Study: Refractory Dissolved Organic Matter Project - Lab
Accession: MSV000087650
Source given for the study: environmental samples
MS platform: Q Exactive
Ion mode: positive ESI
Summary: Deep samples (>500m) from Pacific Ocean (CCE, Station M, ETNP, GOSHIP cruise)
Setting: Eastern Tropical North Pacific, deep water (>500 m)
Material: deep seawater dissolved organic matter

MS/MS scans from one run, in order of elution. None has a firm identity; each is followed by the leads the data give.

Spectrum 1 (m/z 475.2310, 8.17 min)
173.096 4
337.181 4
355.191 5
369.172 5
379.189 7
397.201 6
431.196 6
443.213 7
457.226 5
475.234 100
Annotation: Tentative composition C26H35O8+.

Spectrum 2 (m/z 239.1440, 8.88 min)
183.115 1 (C14H15+ (C3H4O lost))
197.096 1 (C14H13O+ (C3H6 lost))
197.132 1 (C15H17+ (C2H2O lost))
211.111 1 (C15H15O+ (C2H4 lost))
211.149 1
221.095 1
221.132 1 (C17H17+ (H2O lost))
239.142 100 (C17H19O+ (precursor))
Annotation: Tentative composition C17H19O+. (p = 0.85)

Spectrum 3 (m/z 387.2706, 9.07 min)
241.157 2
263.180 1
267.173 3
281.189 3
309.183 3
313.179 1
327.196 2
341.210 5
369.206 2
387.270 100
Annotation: Tentative composition C19H40NaO6+. This ion alone may not settle the call.

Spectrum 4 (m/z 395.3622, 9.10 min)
197.200 11 (C12H25N2+ (C12H22O2 lost))
335.165 1
335.201 1
349.215 2
363.197 1
377.212 2
377.286 1
377.351 43 (C24H45N2O+ (H2O lost))
384.001 2
395.362 100 (C24H47N2O2+ (precursor))
Annotation: Ion formula C24H47N2O2+; adduct and structure open. This scan alone may not settle the call. (p = 0.96)

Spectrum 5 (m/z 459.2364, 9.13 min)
225.127 3 (C16H17O+)
342.264 4
353.211 3 (C23H29O3+ (C3H6O4 lost))
399.217 4 (C24H31O5+ (C2H4O2 lost))
409.203 4
423.216 4 (C26H31O5+ (2 H2O lost))
427.211 3 (C25H31O6+ (CH4O lost))
441.227 4 (C26H33O6+ (H2O lost))
441.267 4
459.235 100 (C26H35O7+ (precursor))
Annotation: Ion C26H35O7+, likely [M+H]+ of C26H34O7; structure open. (p = 0.72).
Candidates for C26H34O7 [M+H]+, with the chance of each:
  COC(=O)C12C(=O)C(C)(O)C(=O)C1(C)C(C)=CC1C3(C)CCC(=O)C(C)(C)C3C(=O)CC12C: 0.23
  COC(=O)C12CC(C)(O)C(=O)C(C)(CC3C(C)=C4CC(=O)OC(C)(C)C4=CCC31C)C21CO1: 0.06
  Berkeleyone B, C=C1C2(C)CC3C4(C)CCC(=O)OC(C)(C)C4=CCC3(C)C1(C(=O)OC)C(=O)C(C)(O)C2=O: 0.05
  other: 0.66

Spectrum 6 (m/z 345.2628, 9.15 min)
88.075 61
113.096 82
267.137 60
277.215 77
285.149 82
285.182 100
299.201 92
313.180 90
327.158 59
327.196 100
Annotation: Tentative composition C19H37O5+.

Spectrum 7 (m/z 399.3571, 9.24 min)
296.294 100 (C19H38NO+ (C4H9NO2 lost))
Annotation: Tentatively pendecamaine, CCCCCCCCCCCCCCCC(=O)NCCC[N+](C)(C)CC(=O)[O-] or a related isomer (C23H46N2O3, [M+H]+). Class: Carboxylic acids and derivatives. This scan alone may not settle the call. (p = 0.59).
Candidates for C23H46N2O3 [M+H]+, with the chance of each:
  pendecamaine, CCCCCCCCCCCCCCCC(=O)NCCC[N+](C)(C)CC(=O)[O-]: 0.59
  other: 0.41

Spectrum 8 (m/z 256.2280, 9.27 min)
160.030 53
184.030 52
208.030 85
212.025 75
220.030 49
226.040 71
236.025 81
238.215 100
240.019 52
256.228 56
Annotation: Tentative composition C15H30NO2+.

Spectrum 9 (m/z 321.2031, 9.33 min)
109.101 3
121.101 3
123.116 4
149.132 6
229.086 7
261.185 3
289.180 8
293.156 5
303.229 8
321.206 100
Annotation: Small ions: 149.132 C11H17+, 123.116 C9H15+, 121.101 C9H13+, 109.101 C8H13+.

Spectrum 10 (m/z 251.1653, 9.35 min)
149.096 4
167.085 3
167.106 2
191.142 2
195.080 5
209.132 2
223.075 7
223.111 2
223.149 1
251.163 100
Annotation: Small ions: 149.096 C10H13O+.

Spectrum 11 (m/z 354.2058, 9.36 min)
166.050 2
240.102 1
253.110 1
254.118 3 (C16H16NO2+ (C6H12O lost))
266.118 3
294.151 3
308.202 3
318.186 2
336.195 46 (C22H26NO2+ (H2O lost))
354.206 100 (C22H28NO3+ (precursor))
Annotation: Ion formula C22H28NO3+; adduct and structure open. This scan alone may not settle the call. (p = 0.97)

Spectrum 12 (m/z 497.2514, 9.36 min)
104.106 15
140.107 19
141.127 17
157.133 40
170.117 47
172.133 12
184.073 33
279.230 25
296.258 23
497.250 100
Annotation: Small ions: 172.133 C9H18NO2+, 170.117 C9H16NO2+, 157.133 C8H17N2O+, 141.127 C9H17O+, 140.107 C8H14NO+, 104.106 C5H14NO+. Possible markers: 104.106 (choline).

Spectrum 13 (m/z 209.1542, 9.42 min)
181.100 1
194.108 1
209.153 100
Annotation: Tentative composition C13H21O2+. This scan alone may not settle the call.

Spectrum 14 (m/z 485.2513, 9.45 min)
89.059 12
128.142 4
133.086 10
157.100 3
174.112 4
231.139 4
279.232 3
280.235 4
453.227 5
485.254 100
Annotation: Small ions: 174.112 C8H16NO3+, 133.086 C6H13O3+, 128.142 C8H18N+, 89.059 C4H9O2+. Possible markers: 133.086 (polyethylene glycol unit), 89.059 (polyethylene glycol unit).

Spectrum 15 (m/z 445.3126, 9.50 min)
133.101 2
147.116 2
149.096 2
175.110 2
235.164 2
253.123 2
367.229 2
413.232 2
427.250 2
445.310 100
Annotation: Tentative composition C22H46NaO7+. This ion alone may not settle the call.

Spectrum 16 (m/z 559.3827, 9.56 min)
89.059 74 (C4H9O2+)
121.064 52 (C8H9O+)
133.085 87 (C6H13O3+)
147.080 23 (C10H11O+)
149.096 29 (C10H13O+)
165.090 36 (C10H13O2+)
183.115 21
233.189 100 (C16H25O+)
277.215 75 (C18H29O2+)
527.260 25
Annotation: Ion C30H55O9+, likely [M+H]+ of C30H54O9; structure open. (p = 0.76).
Candidates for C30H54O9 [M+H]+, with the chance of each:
  Anapoe-X-114, CC(C)(C)CC(C)(C)c1ccc(OCCOCCOCCOCCOCCOCCOCCOCCO)cc1: 0.19
  CCCCCCCCc1ccc(OCCOCCOCCOCCOCCOCCOCCOCCO)cc1: 0.13
  other: 0.68

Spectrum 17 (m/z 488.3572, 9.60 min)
89.059 85
121.064 41 (C8H9O+)
133.085 100
147.080 13 (C10H11O+)
165.090 71 (C10H13O2+)
177.112 28
209.116 29 (C12H17O3+)
233.189 49 (C16H25O+ from *CCOc1ccc(C(C)(C)CC(C)(C)C)cc1)
277.215 84
359.205 55 (C18H31O7+ from *c1ccc(OCCOCCOCCOCCOCCOCCO)cc1)
Annotation: Likely CC(C)(C)CC(C)(C)c1ccc(OCCOCCOCCOCCOCCOCCO)cc1 (C26H46O7, [M+NH4]+). Class: Benzene and substituted derivatives. (p = 0.77).
Candidates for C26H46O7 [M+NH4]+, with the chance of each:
  CC(C)(C)CC(C)(C)c1ccc(OCCOCCOCCOCCOCCOCCO)cc1: 0.77
  other: 0.23

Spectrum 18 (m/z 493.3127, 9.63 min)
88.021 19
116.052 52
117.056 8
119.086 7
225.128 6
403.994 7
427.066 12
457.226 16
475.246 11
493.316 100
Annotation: Small ions: 119.086 C9H11+.

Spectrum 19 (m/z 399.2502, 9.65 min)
57.070 17 (C4H9+)
83.085 20 (C6H11+)
98.984 13 (H4O4P+)
101.096 26 (C6H13O+)
143.010 21 (C2H8O5P+)
199.072 100 (C6H16O5P+)
299.162 21
339.197 23
367.229 15
381.246 14
Annotation: Tentatively Tri(butoxyethyl)phosphate, CCCCOCCOP(=O)(OCCOCCCC)OCCOCCCC (C18H39O7P, [M+H]+). Class: Organic phosphoric acids and derivatives. (p = 0.61).
Candidates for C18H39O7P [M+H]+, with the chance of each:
  Tri(butoxyethyl)phosphate, CCCCOCCOP(=O)(OCCOCCCC)OCCOCCCC: 0.61
  tris[2-(2-methylpropoxy)ethyl] phosphate, CC(C)COCCOP(=O)(OCCOCC(C)C)OCCOCC(C)C: 0.04
  other: 0.35

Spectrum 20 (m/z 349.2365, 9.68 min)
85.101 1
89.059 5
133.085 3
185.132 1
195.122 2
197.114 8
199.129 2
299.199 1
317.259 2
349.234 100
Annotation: Tentative composition C21H33O4+.

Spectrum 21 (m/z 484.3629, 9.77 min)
100.112 20 (C6H14N+)
114.127 13 (C7H16N+)
125.095 7 (C8H13O+)
154.122 12 (C9H16NO+)
170.117 100 (C9H16NO2+)
186.148 44 (C10H20NO2+)
202.143 18 (C10H20NO3+)
203.127 12 (C10H19O4+)
205.194 8 (C15H25+)
251.200 45 (C16H27O2+)
Annotation: Ion C27H50NO6+, likely [M+H]+ of C27H49NO6; structure open. (p = 0.77)

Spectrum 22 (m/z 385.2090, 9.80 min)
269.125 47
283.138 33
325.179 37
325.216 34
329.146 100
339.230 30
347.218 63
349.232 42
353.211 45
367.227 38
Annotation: Losses from the precursor: HCl to 349.232, C4H8 to 329.146.

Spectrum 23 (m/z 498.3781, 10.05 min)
128.143 87 (C8H18N+)
139.075 14 (C8H11O2+)
154.122 14 (C9H16NO+)
156.101 47 (C8H14NO2+)
174.112 100 (C8H16NO3+)
186.148 73 (C10H20NO2+)
188.127 33 (C9H18NO3+)
189.112 21 (C9H17O4+)
266.211 18 (C16H28NO2+)
279.231 68 (C18H31O2+)
Annotation: Ion C28H52NO6+, likely [M+H]+ of C28H51NO6; structure open. Class: Fatty Acyls. (p = 0.85)

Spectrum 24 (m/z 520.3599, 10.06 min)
210.109 2 (C9H17NNaO3+)
333.239 10 (C19H34NaO3+ (C9H17NO3 lost))
334.242 2
520.359 100 (C28H51NNaO6+ (precursor))
Annotation: Tentative composition C28H51NNaO6+. (p = 0.90)

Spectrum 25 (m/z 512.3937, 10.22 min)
128.143 22 (C8H18N+)
154.122 15 (C9H16NO+)
169.122 11 (C10H17O2+)
170.117 100 (C9H16NO2+)
171.121 11
186.148 79 (C10H20NO2+)
202.143 19 (C10H20NO3+)
203.128 14 (C10H19O4+)
279.231 36 (C18H31O2+)
280.233 11
Annotation: Ion C29H54NO6+, likely [M+H]+ of C29H53NO6; structure open. (p = 0.82)

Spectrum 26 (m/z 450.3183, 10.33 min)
358.307 19 (C22H41NNaO+ (C2H4O4 lost))
360.323 100 (C22H43NNaO+ (C2H2O4 lost))
376.319 2
404.312 7 (C23H43NNaO3+ (CH2O2 lost))
422.136 3
450.318 98 (C24H45NNaO5+ (precursor))
Annotation: Tentative composition C24H45NNaO5+. This ion alone may not settle the call. (p = 0.68)

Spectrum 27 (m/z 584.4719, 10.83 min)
57.070 6 (C4H9+)
71.085 15 (C5H11+)
85.101 12 (C6H13+)
87.044 12 (C4H7O2+)
89.059 100 (C4H9O2+)
107.070 9 (C4H11O3+)
130.086 10
133.085 89 (C6H13O3+)
135.090 4
177.111 23 (C8H17O4+)
Annotation: Tentatively CCCCCCCCCCCCCCOCCOCCOCCOCCOCCOCCOCCOCCO or a related isomer (C30H62O9, [M+NH4]+). Class: Organooxygen compounds. (p = 0.56).
Candidates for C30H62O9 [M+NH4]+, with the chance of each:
  CCCCCCCCCCCCCCOCCOCCOCCOCCOCCOCCOCCOCCO: 0.56
  other: 0.44

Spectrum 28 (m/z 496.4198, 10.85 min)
57.069 8 (C4H9+)
71.085 19 (C5H11+)
85.101 17 (C6H13+)
87.044 13 (C4H7O2+)
89.059 100
107.070 8 (C4H11O3+)
130.086 7
133.085 83
177.112 21
283.174 11 (C12H27O7+)
Annotation: Tentatively 3,6,9,12,15,18-Hexaoxadotriacontan-1-ol, CCCCCCCCCCCCCCOCCOCCOCCOCCOCCOCCO or a related isomer (C26H54O7, [M+NH4]+). Class: Organooxygen compounds. (p = 0.56).
Candidates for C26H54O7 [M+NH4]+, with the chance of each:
  3,6,9,12,15,18-Hexaoxadotriacontan-1-ol, CCCCCCCCCCCCCCOCCOCCOCCOCCOCCOCCO: 0.56
  other: 0.44

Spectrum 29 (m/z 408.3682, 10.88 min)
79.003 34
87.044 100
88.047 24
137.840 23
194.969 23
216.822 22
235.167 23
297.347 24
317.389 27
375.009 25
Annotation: Ion formula C22H50NO5+; adduct and structure open. This scan alone may not settle the call.

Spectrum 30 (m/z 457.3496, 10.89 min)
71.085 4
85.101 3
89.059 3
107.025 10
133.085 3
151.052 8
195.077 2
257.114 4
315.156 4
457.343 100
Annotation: Small ions: 133.085 C6H13O3+, 89.059 C4H9O2+, 85.101 C6H13+, 71.085 C5H11+. Possible markers: 133.085 (polyethylene glycol unit), 89.059 (polyethylene glycol unit).

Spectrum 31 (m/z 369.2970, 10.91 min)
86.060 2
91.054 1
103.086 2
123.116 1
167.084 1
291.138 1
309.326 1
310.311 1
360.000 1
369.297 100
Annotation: Tentative composition C20H42NaO4+. This ion alone may not settle the call.

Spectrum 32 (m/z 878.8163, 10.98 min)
95.085 13 (C7H11+)
97.100 12 (C7H13+)
109.100 13 (C8H13+)
121.100 18 (C9H13+)
135.116 24 (C10H15+)
149.131 15 (C11H17+)
163.147 15 (C12H19+)
247.241 77 (C18H31+)
265.252 100 (C18H33O+)
297.277 13 (C19H37O2+)
Annotation: Tentative composition C55H108NO6+.

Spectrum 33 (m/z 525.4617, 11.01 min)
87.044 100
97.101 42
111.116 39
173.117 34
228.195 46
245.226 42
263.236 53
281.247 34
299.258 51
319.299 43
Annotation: Possibly a dimer of the ion at 263.236. Ranked ion formulas (unconfirmed): C31H61N2O4+, score 0.81. Top candidate: [M+H]+ of C31H60N2O4. If C31H61N2O4+: fragment formulas: 319.299 C22H39O+, 299.258 C18H35O3+, 281.247 C18H33O2+, 263.236 C18H31O+, 245.226 C18H29+, 228.195 C13H26NO2+, 173.117 C9H17O3+, 111.116 C8H15+, 97.101 C7H13+, 87.044 C4H7O2+.

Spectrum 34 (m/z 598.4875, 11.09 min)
57.070 9 (C4H9+)
71.085 19 (C5H11+)
73.064 7 (C4H9O+)
85.101 17 (C6H13+)
87.044 14 (C4H7O2+)
89.059 100
111.116 7 (C8H15+)
124.086 8
133.086 93
177.112 20
Annotation: Tentatively CCCCCCCCCCCCCCCOCCOCCOCCOCCOCCOCCOCCOCCO or a related isomer (C31H64O9, [M+NH4]+). Class: Organooxygen compounds. (p = 0.62).
Candidates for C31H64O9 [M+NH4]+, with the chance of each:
  CCCCCCCCCCCCCCCOCCOCCOCCOCCOCCOCCOCCOCCO: 0.62
  other: 0.38
